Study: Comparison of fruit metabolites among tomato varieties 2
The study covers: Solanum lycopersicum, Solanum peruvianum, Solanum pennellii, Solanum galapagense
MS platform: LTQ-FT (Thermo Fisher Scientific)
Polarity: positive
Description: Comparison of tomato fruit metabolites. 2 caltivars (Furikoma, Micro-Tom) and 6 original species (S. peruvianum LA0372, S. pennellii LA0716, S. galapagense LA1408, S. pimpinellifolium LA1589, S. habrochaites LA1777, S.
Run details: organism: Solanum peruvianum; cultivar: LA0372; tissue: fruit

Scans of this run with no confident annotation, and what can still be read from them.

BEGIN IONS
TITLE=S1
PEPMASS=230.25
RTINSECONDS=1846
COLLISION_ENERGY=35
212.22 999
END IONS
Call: Tentative composition C14H32NO+. This scan alone may not settle the call.

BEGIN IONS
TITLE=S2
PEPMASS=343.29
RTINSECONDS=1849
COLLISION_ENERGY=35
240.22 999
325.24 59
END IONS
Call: Ion formula C19H39N2O3+; adduct and structure open. This scan alone may not settle the call.

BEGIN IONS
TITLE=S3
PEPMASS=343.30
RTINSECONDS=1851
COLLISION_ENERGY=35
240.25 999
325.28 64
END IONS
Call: Ion formula C19H39N2O3+; adduct and structure open. This scan alone may not settle the call.

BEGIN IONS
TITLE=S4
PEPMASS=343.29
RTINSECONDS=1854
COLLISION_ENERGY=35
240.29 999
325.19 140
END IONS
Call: Ion formula C19H39N2O3+; adduct and structure open. This scan alone may not settle the call.

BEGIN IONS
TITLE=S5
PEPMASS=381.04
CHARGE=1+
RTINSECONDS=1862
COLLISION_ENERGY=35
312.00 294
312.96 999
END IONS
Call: Reads as inorganic or metal-containing ion. This scan alone may not settle the call. Confidence 0.78.

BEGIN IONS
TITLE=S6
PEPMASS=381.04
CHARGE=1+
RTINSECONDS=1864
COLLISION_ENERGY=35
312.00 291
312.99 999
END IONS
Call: Reads as inorganic or metal-containing ion. This scan alone may not settle the call. Confidence 0.78.

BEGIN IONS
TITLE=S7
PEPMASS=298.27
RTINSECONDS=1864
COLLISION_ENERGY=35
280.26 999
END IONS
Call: Tentative composition C18H36NO2+. This scan alone may not settle the call.

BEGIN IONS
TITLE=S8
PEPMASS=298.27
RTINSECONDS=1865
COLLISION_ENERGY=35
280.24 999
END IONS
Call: Tentative composition C18H36NO2+. This scan alone may not settle the call.

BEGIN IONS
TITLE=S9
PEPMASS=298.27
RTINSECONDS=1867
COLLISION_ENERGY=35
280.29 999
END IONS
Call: Tentative composition C18H36NO2+. This scan alone may not settle the call.

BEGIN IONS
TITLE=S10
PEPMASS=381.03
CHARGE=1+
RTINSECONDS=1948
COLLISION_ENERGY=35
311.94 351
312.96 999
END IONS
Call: Reads as inorganic or metal-containing ion. This scan alone may not settle the call. Confidence 0.78.

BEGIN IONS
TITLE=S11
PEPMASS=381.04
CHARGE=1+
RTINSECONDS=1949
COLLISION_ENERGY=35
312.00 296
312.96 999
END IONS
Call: Reads as inorganic or metal-containing ion. This scan alone may not settle the call. Confidence 0.78.

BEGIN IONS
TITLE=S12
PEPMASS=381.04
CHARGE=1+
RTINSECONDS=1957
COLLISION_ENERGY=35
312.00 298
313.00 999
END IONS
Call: Reads as inorganic or metal-containing ion. This scan alone may not settle the call. Confidence 0.78.

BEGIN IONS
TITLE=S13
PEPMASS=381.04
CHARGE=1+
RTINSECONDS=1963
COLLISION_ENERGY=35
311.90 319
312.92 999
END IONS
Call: Reads as inorganic or metal-containing ion. This scan alone may not settle the call. Confidence 0.78.

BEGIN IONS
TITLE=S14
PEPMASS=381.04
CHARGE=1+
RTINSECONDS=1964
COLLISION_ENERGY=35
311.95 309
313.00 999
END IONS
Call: Reads as inorganic or metal-containing ion. This scan alone may not settle the call. Confidence 0.78.

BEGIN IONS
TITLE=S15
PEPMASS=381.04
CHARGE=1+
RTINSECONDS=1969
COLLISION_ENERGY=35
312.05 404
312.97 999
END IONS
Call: Reads as inorganic or metal-containing ion. This scan alone may not settle the call. Confidence 0.78.
